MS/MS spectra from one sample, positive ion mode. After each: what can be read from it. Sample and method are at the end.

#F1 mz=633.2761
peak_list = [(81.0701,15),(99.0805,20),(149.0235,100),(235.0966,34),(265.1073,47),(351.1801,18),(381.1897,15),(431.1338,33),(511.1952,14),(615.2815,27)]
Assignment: Small ions: 99.0805 C6H11O+, 81.0701 C6H9+. No confident formula. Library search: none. RT = 5.0 min

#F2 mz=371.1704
peak_list = [(85.0649,9,"C5H9O+"),(149.0235,38,"C8H5O3+"),(251.0916,28,"C13H15O5+"),(268.2637,100),(269.1021,38,"C13H17O6+"),(353.1599,18,"C18H25O7+ (loss of H2O)")]
Assignment: The ion is C18H27O8+. RT = 5.2 min

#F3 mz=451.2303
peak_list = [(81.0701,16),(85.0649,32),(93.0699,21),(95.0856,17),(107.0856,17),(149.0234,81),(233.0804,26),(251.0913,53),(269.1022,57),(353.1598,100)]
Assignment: Small ions: 107.0856 C8H11+, 95.0856 C7H11+, 93.0699 C7H9+, 85.0649 C5H9O+, 81.0701 C6H9+. Ranked ion formulas (unconfirmed): C22H36NaO8+ (score 0.25, explains 100%). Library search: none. RT = 5.2 min

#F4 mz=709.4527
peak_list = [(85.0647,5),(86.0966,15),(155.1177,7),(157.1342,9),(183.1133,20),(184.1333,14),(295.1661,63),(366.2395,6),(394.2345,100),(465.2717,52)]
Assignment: Small ions: 157.1342 C8H17N2O+, 86.0966 C5H12N+, 85.0647 C5H9O+. No confident formula. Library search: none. RT = 5.4 min

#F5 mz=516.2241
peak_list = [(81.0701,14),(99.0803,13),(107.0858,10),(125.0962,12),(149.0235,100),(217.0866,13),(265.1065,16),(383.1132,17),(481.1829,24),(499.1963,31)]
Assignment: Precursor loses NH3 to 499.1963. Ranked ion formulas (unconfirmed): C27H34NO9+ (score 0.70, explains 80%). Top candidate: [M+NH4]+ of C27H30O9. If C27H34NO9+: assigned ions: 499.1963 C27H31O9+, 383.1132 C21H19O7+, 265.1065 C14H17O5+, 217.0866 C13H13O3+, 149.0235 C8H5O3+, 125.0962 C8H13O+, 107.0858 C8H11+, 99.0803 C6H11O+, 81.0701 C6H9+. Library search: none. RT = 5.5 min

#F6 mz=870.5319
peak_list = [(86.0966,100,"C5H12N+"),(155.0818,13,"C7H11N2O2+"),(297.2172,5,"C16H29N2O3+"),(320.1611,23),(325.2123,33),(438.2967,28)]
Assignment: Best ion formula, uncertain: C45H72N7O10+. RT = 5.6 min

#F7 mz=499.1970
peak_list = [(79.0545,7,"C6H7+"),(81.0703,11,"C6H9+"),(99.0442,8,"C5H7O2+"),(99.0804,13,"C6H11O+"),(149.0235,100,"C8H5O3+"),(199.0754,9,"C13H11O2+"),(235.0967,41,"C13H15O4+"),(297.0398,20,"C16H9O6+"),(401.1234,84,"C21H21O8+ (loss of C6H10O)"),(481.1865,59,"C27H29O8+ (loss of H2O)")]
Assignment: Best ion formula, uncertain: C27H31O9+. RT = 5.6 min

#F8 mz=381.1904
peak_list = [(81.0702,23,"C6H9+"),(95.0855,11,"C7H11+"),(99.0806,21,"C6H11O+"),(149.0235,100,"C8H5O3+"),(247.0976,11,"C14H15O4+"),(265.1075,38,"C14H17O5+"),(269.1025,11,"C13H17O6+"),(279.0870,13,"C14H15O6+"),(283.1174,32,"C14H19O6+ (loss of C6H10O)"),(381.1896,46,"C20H29O7+ (precursor)")]
Assignment: Best ion formula, uncertain: C20H29O7+. RT = 5.7 min

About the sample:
Organism listed for the study: Homo sapiens
Acquired on: Q Exactive
Run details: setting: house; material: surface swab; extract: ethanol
Data set: Homechem LCMS data
Accession: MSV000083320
